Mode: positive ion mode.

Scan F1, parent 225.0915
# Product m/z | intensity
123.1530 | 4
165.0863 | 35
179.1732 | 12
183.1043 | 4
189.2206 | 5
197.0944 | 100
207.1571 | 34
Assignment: The ion is C15H13O2+. This scan alone may not settle the call. Elutes at 266 s.

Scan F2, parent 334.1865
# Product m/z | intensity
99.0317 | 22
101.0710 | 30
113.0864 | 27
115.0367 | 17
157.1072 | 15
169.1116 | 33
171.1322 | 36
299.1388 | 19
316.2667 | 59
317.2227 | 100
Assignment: The ion is C15H28NO7+. This scan alone may not settle the call. Some main peaks are unassigned, so the spectrum may be mixed. Elutes at 305 s.

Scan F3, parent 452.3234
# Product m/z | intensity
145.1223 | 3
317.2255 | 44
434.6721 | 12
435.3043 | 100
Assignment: The ion is C22H46NO8+. This scan alone may not settle the call. Some main peaks are unassigned, so the spectrum may be mixed. Elutes at 299 s.

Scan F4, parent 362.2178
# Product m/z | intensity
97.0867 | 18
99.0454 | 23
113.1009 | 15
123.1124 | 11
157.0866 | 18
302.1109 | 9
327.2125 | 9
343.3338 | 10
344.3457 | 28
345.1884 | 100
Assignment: The ion is C17H32NO7+. This scan alone may not settle the call. Elutes at 284 s.

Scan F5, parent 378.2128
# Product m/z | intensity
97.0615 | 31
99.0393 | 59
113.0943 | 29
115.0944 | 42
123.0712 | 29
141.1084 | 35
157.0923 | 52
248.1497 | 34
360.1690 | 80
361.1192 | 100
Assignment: No formula scored well. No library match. Elutes at 277 s.

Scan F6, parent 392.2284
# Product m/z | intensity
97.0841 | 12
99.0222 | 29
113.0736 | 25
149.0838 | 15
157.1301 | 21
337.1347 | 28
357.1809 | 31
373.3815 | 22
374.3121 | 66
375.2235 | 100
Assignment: Best ion formula, uncertain: C18H34NO8+. This scan alone may not settle the call. Elutes at 301 s.

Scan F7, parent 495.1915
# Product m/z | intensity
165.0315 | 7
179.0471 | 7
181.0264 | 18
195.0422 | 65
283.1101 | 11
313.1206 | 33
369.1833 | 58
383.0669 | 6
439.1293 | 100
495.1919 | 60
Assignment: Precursor loses C4H8 to 439.1293. Candidate ion formulas, none certain: C21H37O9P2+ (score 0.78, explains 100%). Top candidate: [M+H]+ of C21H36O9P2. Assuming C21H37O9P2+: fragments: 439.1293 C17H29O9P2+, 383.0669 C13H21O9P2+, 369.1833 C19H30O5P+, 313.1206 C15H22O5P+, 283.1101 C14H20O4P+, 195.0422 C6H12O5P+, 181.0264 C5H10O5P+, 179.0471 C6H12O4P+, 165.0315 C5H10O4P+. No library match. Elutes at 271 s.

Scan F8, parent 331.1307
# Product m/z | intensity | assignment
101.0598 | 6 | C5H9O2+
175.0159 | 65 | C6H8O4P+ (loss of C9H16O2)
227.0474 | 6 | C10H12O4P+ (loss of C5H12O2)
231.0785 | 20 | C10H16O4P+ (loss of C5H8O2)
275.0685 | 19 | C11H16O6P+ (loss of C4H8)
331.1314 | 100 | C15H24O6P+ (precursor)
Assignment: Best ion formula, uncertain: C15H24O6P+. Confidence 0.50. Elutes at 283 s.
Structure candidates for C15H23O6P [M+H]+, most likely first: CCCCOP(=O)(OCC1(CO)COC1)Oc1ccccc1 (in silico) (0.15) | something else (0.85)

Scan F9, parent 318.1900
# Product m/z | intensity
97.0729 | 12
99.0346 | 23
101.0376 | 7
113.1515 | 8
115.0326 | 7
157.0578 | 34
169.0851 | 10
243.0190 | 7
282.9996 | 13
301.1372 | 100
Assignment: The ion is C15H28NO6+. This scan alone may not settle the call. Some main peaks are unassigned, so the spectrum may be mixed. Elutes at 279 s.

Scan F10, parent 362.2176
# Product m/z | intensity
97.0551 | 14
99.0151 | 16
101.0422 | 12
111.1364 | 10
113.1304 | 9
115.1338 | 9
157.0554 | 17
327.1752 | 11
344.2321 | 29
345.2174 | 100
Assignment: The ion is C17H32NO7+. This scan alone may not settle the call. Elutes at 306 s.

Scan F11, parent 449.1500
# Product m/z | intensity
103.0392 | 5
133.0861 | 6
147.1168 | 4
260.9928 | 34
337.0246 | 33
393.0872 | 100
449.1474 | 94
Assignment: Precursor loses C4H8 to 393.0872. Fragments with one fitting formula: 133.0861 C6H13O3+. Candidate ion formulas, none certain: C20H25N4O6S+ (score 0.12, explains 85%). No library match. Elutes at 310 s.

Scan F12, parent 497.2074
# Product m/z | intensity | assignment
97.0050 | 18 | CH6O3P+
189.0316 | 22 | C7H10O4P+
197.0579 | 51 | C6H14O5P+
241.0631 | 13 | C11H14O4P+
245.0944 | 100 | C11H18O4P+
301.1570 | 36 | C15H26O4P+ (loss of C6H13O5P)
370.1871 | 13 | 
401.2097 | 55 | C20H34O6P+ (loss of CH5O3P)
419.2206 | 14 | 
440.1330 | 16 | 
Assignment: Best ion formula, uncertain: C21H39O9P2+. Confidence 0.51. Elutes at 268 s.

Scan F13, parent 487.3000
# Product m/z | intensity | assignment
319.1106 | 8 | C17H20O4P+ (loss of C12H24)
375.1727 | 100 | C21H28O4P+ (loss of C8H16)
431.2355 | 32 | C25H36O4P+ (loss of C4H8)
Assignment: [M+H]+ of C29H43O4P; best candidate, uncertain: CC(C)(C)c1cc2c(c(C(C)(C)C)c1)OP(=O)(O)Oc1c(cc(C(C)(C)C)cc1C(C)(C)C)C2. Confidence 0.52. Elutes at 312 s.
Structure candidates for C29H43O4P [M+H]+, most likely first: CC(C)(C)c1cc2c(c(C(C)(C)C)c1)OP(=O)(O)Oc1c(cc(C(C)(C)C)cc1C(C)(C)C)C2 (0.52) | CC(C)(C)c1ccc2c(C(C)(C)C)c1Cc1c(C(C)(C)C)ccc(c1C(C)(C)C)OP(=O)(O)O2 (0.04) | COP1(=O)Oc2c(cc(C(C)(C)C)cc2C(C)(C)C)-c2cc(C(C)(C)C)cc(C(C)(C)C)c2O1 (0.04) | CC(C)(C)c1cc2c(c(C(C)(C)C)c1)Cc1c(cc(C(C)(C)C)cc1C(C)(C)C)OP(=O)(O)O2 (0.04) | something else (0.36)

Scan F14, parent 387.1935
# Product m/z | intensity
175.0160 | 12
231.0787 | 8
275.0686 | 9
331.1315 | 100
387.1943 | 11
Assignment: Precursor loses C4H8 to 331.1315. Candidate ion formulas, none certain: C19H32O6P+ (score 0.56, explains 100%); C24H28NaO3+ (score 0.09, explains 100%). Top candidate: [M+H]+ of C19H31O6P. Assuming C19H32O6P+: main product ions: 331.1315 C15H24O6P+, 275.0686 C11H16O6P+, 231.0787 C10H16O4P+, 175.0160 C6H8O4P+. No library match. Elutes at 276 s.

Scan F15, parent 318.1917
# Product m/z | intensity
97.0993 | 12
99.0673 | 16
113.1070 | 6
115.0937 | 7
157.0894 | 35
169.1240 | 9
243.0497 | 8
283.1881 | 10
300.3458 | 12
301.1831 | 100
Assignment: The ion is C15H28NO6+. This scan alone may not settle the call. Some main peaks are unassigned, so the spectrum may be mixed. Elutes at 310 s.

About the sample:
Organism: Homo sapiens
Acquired on: LTQ Velos ETD
Preparation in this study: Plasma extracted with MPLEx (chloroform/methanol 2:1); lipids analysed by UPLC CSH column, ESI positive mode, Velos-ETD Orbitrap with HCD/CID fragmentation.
Method: LC-MS/MS lipidomics, positive mode
Material: blood plasma
Data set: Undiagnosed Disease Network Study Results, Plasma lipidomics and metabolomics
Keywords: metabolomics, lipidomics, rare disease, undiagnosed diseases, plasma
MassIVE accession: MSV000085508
